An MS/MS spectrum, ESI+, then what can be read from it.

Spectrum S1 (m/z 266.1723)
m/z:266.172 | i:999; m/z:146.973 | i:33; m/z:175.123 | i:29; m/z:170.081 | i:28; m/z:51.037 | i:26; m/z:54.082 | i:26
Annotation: Composition C13H25NNaO3+; not identified further. This ion alone may not settle the call. Retention time: 16.9 min.

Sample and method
Instrument: Q Exactive Plus
Run type: blank
Project: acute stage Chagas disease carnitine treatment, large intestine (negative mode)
Keywords: Chagas disease, acute stage, Trypanosoma cruzi, carnitine, benznidazole
